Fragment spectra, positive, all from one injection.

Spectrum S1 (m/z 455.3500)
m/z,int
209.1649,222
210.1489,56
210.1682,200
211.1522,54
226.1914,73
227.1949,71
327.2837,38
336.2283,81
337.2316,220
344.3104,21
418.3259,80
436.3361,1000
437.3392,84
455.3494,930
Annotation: Tentative composition C24H45N4O4+. The selected precursor is its M+2 isotope peak. Observed at 56.7 min.

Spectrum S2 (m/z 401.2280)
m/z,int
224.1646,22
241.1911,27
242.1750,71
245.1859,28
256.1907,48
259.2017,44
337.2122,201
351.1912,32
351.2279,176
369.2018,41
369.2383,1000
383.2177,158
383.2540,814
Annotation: Tentative composition C22H34NaO5+. Observed at 57.7 min.

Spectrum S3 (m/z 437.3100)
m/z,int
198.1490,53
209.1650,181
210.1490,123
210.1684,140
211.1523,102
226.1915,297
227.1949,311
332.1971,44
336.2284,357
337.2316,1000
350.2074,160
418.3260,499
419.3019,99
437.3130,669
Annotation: Tentative composition C23H41N4O4+. Much of the strong signal is not assigned to this ion. Observed at 57.9 min.

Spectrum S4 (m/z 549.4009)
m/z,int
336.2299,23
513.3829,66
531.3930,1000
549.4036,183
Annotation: Neutral losses: H2O to 531.3930. Formula candidates: C33H54N2NaO3+, score 0.18. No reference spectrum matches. Observed at 59.1 min.

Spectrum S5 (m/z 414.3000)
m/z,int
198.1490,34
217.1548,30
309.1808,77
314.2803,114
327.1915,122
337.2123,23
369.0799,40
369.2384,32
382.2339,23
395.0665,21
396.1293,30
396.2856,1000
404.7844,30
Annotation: Formula candidates: C19H45NO6P+, score 0.39. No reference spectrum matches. Observed at 59.1 min.

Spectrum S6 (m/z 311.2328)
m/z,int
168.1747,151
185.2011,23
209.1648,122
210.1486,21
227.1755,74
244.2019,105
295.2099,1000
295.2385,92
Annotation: Ion formula C17H31N2O3+; adduct and structure open. Another ion of the same compound would help confirm this. Much of the strong signal is not assigned to this ion. Observed at 59.7 min.

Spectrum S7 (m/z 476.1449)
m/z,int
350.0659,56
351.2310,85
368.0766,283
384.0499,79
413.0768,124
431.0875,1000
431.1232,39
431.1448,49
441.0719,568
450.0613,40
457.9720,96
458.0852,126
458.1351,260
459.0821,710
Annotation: Neutral losses: H2O to 458.1351, C2H7N to 431.0875. No formula scored well. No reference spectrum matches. Observed at 59.8 min.

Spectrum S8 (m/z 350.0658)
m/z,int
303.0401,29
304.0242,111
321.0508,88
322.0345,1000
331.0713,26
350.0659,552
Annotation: Tentative composition C19H12NO6+. May be an in-source fragment. Observed at 60.1 min.

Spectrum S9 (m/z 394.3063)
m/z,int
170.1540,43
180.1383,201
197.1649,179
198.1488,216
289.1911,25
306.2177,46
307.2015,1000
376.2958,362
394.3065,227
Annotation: Ion C22H40N3O3+, likely [M+H]+ of C22H39N3O3; structure open. Observed at 60.4 min.
Annotated peaks: 170.1540 = C10H20NO+ | 180.1383 = C11H18NO+ | 197.1649 = C11H21N2O+ | 198.1488 = C11H20NO2+ | 306.2177 = C17H28N3O2+ (loss of C5H12O) | 307.2015 = C17H27N2O3+ (loss of C5H13N) | 376.2958 = C22H38N3O2+ (loss of H2O) | 394.3065 = C22H40N3O3+ precursor

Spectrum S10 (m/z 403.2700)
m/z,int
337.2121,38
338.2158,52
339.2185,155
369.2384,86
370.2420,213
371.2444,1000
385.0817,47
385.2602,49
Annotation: Neutral losses: CH4O to 371.2444. Formula candidates: C22H35N4O3+, score 0.13. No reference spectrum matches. Observed at 61.3 min.

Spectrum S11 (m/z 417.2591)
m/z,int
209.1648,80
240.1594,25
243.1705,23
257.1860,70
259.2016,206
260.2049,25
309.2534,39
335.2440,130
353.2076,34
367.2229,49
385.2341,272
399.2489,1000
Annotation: Tentative composition C20H37N2O7+. Observed at 61.6 min.
Annotated peaks: 209.1648 = C12H21N2O+ | 257.1860 = C13H25N2O3+ | 259.2016 = C13H27N2O3+ | 335.2440 = C17H35O6+ (loss of C3H2N2O) | 367.2229 = C19H31N2O5+ (loss of CH6O2) | 385.2341 = C19H33N2O6+ (loss of CH4O) | 399.2489 = C20H35N2O6+ (loss of H2O)

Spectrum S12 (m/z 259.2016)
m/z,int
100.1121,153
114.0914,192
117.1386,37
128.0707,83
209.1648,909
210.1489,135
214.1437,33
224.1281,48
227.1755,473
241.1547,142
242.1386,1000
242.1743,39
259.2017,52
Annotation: Ion C13H27N2O3+, likely [M+H]+ of C13H26N2O3; structure open. Observed at 61.9 min.
Annotated peaks: 100.1121 = C6H14N+ | 114.0914 = C6H12NO+ | 128.0707 = C6H10NO2+ | 209.1648 = C12H21N2O+ (loss of CH6O2) | 210.1489 = C12H20NO2+ (loss of CH7NO) | 227.1755 = C12H23N2O2+ (loss of CH4O) | 259.2017 = C13H27N2O3+ precursor
Structure candidates for C13H26N2O3 [M+H]+, most likely first: methyl 6-(6-aminohexylamino)-6-oxohexanoate, COC(=O)CCCCC(=O)NCCCCCCN: 47% | 7-(6-aminohexylamino)-7-oxoheptanoic acid, NCCCCCCNC(=O)CCCCCC(=O)O: 9% | none of these: 44%

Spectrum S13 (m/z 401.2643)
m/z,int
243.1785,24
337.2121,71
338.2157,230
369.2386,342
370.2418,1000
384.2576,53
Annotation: Tentative composition C20H37N2O6+. Much of the strong signal is not assigned to this ion. Observed at 62.3 min.

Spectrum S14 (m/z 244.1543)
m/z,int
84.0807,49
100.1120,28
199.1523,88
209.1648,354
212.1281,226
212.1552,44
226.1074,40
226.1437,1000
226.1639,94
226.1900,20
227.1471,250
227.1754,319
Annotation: Tentative composition C12H22NO4+. Observed at 62.3 min.
Annotated peaks: 84.0807 = C5H10N+ | 212.1281 = C11H18NO3+ (loss of CH4O) | 226.1437 = C12H20NO3+ (loss of H2O)

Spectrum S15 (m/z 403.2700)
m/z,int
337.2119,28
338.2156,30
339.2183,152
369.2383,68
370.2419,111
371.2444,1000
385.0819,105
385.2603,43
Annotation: Neutral losses: CH4O to 371.2444. Formula candidates: C21H39O7+, score 0.72; C22H35N4O3+, score 0.11. Top candidate: [M+H]+ of C21H38O7. If C21H39O7+: peaks explained: 385.2603 C21H37O6+, 371.2444 C20H35O6+, 339.2183 C19H31O5+. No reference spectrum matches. Observed at 62.5 min.

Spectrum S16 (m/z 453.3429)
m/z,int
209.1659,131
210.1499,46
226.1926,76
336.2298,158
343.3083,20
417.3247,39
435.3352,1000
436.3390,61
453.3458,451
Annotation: Tentatively O=C1CCCCC(=O)NCCCCCCNC(=O)CCCCC(=O)NCCCCCCN1 (C24H44N4O4, [M+H]+). Observed at 62.5 min.
Annotated peaks: 209.1659 = C12H21N2O+ | 210.1499 = C12H20NO2+ | 435.3352 = C24H43N4O3+ (loss of H2O) | 453.3458 = C24H45N4O4+ precursor
Structure candidates for C24H44N4O4 [M+H]+, most likely first: O=C1CCCCC(=O)NCCCCCCNC(=O)CCCCC(=O)NCCCCCCN1: 65% | O=C1CCCCCNC(=O)CCCCCNC(=O)CCCCCNC(=O)CCCCCN1: 8% | none of these: 27%

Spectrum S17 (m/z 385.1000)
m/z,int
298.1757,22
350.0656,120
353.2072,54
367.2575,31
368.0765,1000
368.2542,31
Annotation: Tentative composition C19H17N2O7+. Observed at 62.7 min.
Annotated peaks: 350.0656 = C19H12NO6+ (loss of H2O + NH3) | 368.0765 = C19H14NO7+ (loss of NH3)
Structure candidates for C19H16N2O7 [M+H]+, most likely first: NC(=O)C1=C(O)C2(O)C(=O)c3c(cc4cccc(O)c4c3O)CC2C(N)C1=O: 22% | none of these: 78%

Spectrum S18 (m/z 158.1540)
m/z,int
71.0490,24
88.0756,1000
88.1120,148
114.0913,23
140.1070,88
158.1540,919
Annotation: Tentative composition C9H20NO+. This scan alone may not settle the call. Observed at 63.0 min.
Annotated peaks: 88.0756 = C4H10NO+ (loss of C5H10) | 88.1120 = C5H14N+ (loss of C4H6O) | 158.1540 = C9H20NO+ precursor

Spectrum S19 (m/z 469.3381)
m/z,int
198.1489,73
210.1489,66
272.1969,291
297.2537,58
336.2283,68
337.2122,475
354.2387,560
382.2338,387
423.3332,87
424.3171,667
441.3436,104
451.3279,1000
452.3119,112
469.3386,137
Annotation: Ion C24H45N4O5+, likely [M+H]+ of C24H44N4O5; structure open. Class: Carboxylic acids and derivatives. Observed at 63.1 min.
Annotated peaks: 198.1489 = C11H20NO2+ | 210.1489 = C12H20NO2+ | 272.1969 = C13H26N3O3+ | 297.2537 = C17H33N2O2+ | 336.2283 = C18H30N3O3+ | 337.2122 = C18H29N2O4+ | 354.2387 = C18H32N3O4+ | 382.2338 = C19H32N3O5+ (loss of C5H13N) | 423.3332 = C23H43N4O3+ (loss of CH2O2) | 424.3171 = C23H42N3O4+ (loss of CH3NO) | 441.3436 = C23H45N4O4+ (loss of CO) | 451.3279 = C24H43N4O4+ (loss of H2O) | 452.3119 = C24H42N3O5+ (loss of NH3) | 469.3386 = C24H45N4O5+ precursor

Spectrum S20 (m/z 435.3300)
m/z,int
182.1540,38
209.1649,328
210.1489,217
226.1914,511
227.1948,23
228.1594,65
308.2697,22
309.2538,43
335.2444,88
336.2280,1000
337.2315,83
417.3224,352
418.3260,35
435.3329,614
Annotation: Formula candidates: C24H43N4O3+, score 0.09. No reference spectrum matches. Observed at 63.2 min.

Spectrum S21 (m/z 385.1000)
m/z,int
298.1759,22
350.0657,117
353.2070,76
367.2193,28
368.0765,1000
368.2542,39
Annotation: Formula candidates: C19H17N2O7+, score 0.47; C14H22KN2O8+, score 0.23. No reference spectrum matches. Observed at 63.2 min.

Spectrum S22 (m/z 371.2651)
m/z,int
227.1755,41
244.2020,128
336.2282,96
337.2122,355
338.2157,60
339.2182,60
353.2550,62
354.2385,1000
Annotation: [M+H]+ of C18H34N4O4; a weak lead is N'-[6-[(6-amino-6-oxohexanoyl)amino]hexyl]hexanediamide, NC(=O)CCCCC(=O)NCCCCCCNC(=O)CCCCC(N)=O or something close to it. Observed at 63.8 min.
Annotated peaks: 227.1755 = C12H23N2O2+ | 244.2020 = C12H26N3O2+ | 336.2282 = C18H30N3O3+ (loss of H2O + NH3) | 353.2550 = C18H33N4O3+ (loss of H2O) | 354.2385 = C18H32N3O4+ (loss of NH3)
Structure candidates for C18H34N4O4 [M+H]+, most likely first: N'-[6-[(6-amino-6-oxohexanoyl)amino]hexyl]hexanediamide, NC(=O)CCCCC(=O)NCCCCCCNC(=O)CCCCC(N)=O: 23% | none of these: 77%

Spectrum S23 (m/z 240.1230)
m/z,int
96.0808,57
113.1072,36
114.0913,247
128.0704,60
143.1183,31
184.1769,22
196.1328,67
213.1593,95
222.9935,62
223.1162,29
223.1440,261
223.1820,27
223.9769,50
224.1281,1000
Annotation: Tentative composition C12H18NO4+. Observed at 64.8 min.

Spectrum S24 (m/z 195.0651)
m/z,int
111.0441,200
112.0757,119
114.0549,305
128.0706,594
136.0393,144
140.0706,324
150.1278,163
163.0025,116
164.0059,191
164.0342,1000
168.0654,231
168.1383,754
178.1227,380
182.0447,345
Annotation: Small ions: 114.0549 C5H8NO2+. No formula scored well. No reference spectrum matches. Observed at 65.0 min.

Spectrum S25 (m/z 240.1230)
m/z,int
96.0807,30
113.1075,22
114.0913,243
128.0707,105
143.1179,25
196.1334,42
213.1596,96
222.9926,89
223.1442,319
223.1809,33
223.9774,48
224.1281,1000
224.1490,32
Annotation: Tentative composition C12H18NO4+. Observed at 65.4 min.

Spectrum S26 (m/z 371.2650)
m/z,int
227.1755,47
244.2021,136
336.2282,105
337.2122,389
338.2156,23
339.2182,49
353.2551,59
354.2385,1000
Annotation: [M+H]+ of C18H34N4O4; a weak lead is N'-[6-[(6-amino-6-oxohexanoyl)amino]hexyl]hexanediamide, NC(=O)CCCCC(=O)NCCCCCCNC(=O)CCCCC(N)=O or something close to it. Observed at 65.4 min.
Annotated peaks: 227.1755 = C12H23N2O2+ | 244.2021 = C12H26N3O2+ | 336.2282 = C18H30N3O3+ (loss of H2O + NH3) | 353.2551 = C18H33N4O3+ (loss of H2O) | 354.2385 = C18H32N3O4+ (loss of NH3)
Structure candidates for C18H34N4O4 [M+H]+, most likely first: N'-[6-[(6-amino-6-oxohexanoyl)amino]hexyl]hexanediamide, NC(=O)CCCCC(=O)NCCCCCCNC(=O)CCCCC(N)=O: 23% | none of these: 77%

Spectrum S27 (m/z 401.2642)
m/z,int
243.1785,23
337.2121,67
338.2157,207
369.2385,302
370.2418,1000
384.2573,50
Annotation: Tentative composition C20H37N2O6+. Much of the strong signal is not assigned to this ion. Observed at 65.5 min.

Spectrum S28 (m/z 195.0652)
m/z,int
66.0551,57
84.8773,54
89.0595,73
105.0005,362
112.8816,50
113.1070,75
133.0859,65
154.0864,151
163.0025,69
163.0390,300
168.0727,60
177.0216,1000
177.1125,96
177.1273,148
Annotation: Tentative composition C10H11O4+. Much of the strong signal is not assigned to this ion. Observed at 65.8 min.

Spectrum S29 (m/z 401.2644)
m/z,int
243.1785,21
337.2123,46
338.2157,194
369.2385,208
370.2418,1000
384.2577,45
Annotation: Tentative composition C20H37N2O6+. Much of the strong signal is not assigned to this ion. Observed at 66.0 min.

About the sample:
Source given for the study: environmental samples
MS platform: LTQ Orbitrap Velos Pro
Preparation in this study: Filtered stream water, nano-HPLC on in-house C18 column (ACN/water/formic acid gradient), LTQ Orbitrap Velos Pro, positive ESI, data-dependent top 5 CID MS2.
Health: hydraulic fracturing impacted
Treatment: DBNPA biocide
Microcosm type: abiotic
Material: stream water
Setting: Laurel stream
Time: day 0
Title: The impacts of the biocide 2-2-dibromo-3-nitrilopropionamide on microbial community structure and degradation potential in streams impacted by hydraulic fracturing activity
